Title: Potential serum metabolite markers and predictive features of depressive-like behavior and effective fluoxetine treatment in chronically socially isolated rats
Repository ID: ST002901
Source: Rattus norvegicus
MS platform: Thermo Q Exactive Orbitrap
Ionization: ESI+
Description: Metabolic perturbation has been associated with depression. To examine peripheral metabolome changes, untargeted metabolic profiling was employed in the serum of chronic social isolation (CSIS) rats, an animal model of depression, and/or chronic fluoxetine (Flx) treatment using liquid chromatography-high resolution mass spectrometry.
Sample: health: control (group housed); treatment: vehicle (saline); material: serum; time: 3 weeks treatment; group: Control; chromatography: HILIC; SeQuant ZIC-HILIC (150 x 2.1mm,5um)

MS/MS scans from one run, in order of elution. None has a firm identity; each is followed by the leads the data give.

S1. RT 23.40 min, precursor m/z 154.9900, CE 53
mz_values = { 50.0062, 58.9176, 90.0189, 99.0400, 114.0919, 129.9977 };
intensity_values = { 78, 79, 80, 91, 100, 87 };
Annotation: Reads as inorganic or metal-containing ion. A better scan would help confirm this.

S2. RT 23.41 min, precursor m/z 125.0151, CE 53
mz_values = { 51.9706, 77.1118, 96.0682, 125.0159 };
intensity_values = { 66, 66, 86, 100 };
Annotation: Tentative composition C7H6Cl+. A better scan would help confirm this.

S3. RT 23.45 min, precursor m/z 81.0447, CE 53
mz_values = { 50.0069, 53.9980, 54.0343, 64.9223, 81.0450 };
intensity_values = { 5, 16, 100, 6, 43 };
ann = ["", "", "C3H4N+", "", "precursor"]
Annotation: Ion C4H5N2+, likely [M+H]+ of C4H4N2; structure open.
Structure candidates for C4H4N2 [M+H]+, most likely first: 30% Pyrimidine, c1cncnc1 | 21% Pyrazine, c1cnccn1 | 9% Pyridazine, c1ccnnc1 | 40% something else

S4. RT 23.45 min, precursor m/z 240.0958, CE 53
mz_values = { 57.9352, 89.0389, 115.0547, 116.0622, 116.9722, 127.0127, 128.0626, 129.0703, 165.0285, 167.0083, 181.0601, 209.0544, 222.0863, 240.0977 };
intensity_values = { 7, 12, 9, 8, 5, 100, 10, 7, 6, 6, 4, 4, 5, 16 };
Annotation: Composition C13H17ClNO+; not identified further. The selected precursor is its M+2 isotope peak.

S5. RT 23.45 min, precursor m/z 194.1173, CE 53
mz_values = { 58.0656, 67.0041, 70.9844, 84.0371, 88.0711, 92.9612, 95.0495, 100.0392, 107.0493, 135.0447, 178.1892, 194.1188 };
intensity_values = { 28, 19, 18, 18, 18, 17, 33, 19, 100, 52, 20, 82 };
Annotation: Mass differences fit C3H9N to 135.0447.

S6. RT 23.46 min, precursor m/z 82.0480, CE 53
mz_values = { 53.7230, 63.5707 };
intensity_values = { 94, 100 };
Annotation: Composition C4H5N2+; not identified further. The selected precursor is its M+1 isotope peak.

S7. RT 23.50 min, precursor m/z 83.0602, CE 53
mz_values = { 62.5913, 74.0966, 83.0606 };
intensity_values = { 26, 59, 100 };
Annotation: Composition C4H7N2+; not identified further. A better scan would help confirm this.

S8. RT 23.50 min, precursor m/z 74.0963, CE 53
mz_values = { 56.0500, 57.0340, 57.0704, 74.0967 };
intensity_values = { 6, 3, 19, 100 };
ann = ["", "", "C4H9+", "precursor"]
Annotation: Composition C4H12N+; not identified further. Class: Organonitrogen compounds.

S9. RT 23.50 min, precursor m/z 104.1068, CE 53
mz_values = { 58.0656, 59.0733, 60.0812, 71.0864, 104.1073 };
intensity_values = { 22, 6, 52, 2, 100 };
ann = ["C3H8N+", "", "C3H10N+", "", "precursor"]
Annotation: [M]+ of C5H14NO; best candidate, uncertain: Choline, C[N+](C)(C)CCO.
Structure candidates for C5H14NO [M]+, most likely first: 67% Choline, C[N+](C)(C)CCO | 33% something else

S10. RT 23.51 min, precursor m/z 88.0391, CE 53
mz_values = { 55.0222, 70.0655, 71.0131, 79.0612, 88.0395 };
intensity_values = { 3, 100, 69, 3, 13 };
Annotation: Composition C3H6NO2+; not identified further. The spectrum may be mixed.

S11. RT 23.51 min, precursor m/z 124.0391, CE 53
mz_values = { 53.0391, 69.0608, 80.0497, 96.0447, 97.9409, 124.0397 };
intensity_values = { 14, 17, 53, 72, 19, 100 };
ann = ["C4H5+", "", "C5H6N+", "C5H6NO+", "", "precursor"]
Annotation: Tentatively nicotinic acid, O=C(O)c1cccnc1 or a related isomer (C6H5NO2, [M+H]+). The spectrum may be mixed.
Structure candidates for C6H5NO2 [M+H]+, most likely first: 47% nicotinic acid, O=C(O)c1cccnc1 | 25% Isonicotinic acid, O=C(O)c1ccncc1 | 28% something else

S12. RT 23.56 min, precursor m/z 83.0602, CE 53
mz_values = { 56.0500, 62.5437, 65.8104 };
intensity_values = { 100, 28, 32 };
ann = ["C3H6N+", "", ""]
Annotation: Ion C4H7N2+, likely [M+H]+ of C4H6N2; structure open. A better scan would help confirm this.
Structure candidates for C4H6N2 [M+H]+, most likely first: 34% Fomepizole, Cc1cn[nH]c1 | 6% 4-methylimidazole, Cc1cnc[nH]1 | 60% something else

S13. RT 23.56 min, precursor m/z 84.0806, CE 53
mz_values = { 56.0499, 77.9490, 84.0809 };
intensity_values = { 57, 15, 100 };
ann = ["C3H6N+", "", "precursor"]
Annotation: Composition C5H10N+; not identified further. A better scan would help confirm this. The spectrum may be mixed.

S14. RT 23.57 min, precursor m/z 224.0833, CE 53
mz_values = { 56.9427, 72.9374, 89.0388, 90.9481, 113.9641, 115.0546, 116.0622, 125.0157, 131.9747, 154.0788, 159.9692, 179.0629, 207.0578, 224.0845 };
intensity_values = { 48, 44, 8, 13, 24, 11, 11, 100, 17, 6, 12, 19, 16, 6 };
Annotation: Composition C12H15ClNO+; not identified further. Some main peaks are unassigned, so the spectrum may be mixed.

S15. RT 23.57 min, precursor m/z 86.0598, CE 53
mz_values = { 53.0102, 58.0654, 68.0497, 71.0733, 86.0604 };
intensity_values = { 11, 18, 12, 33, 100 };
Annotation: Ion C4H8NO+, likely [M+H]+ of C4H7NO; structure open.
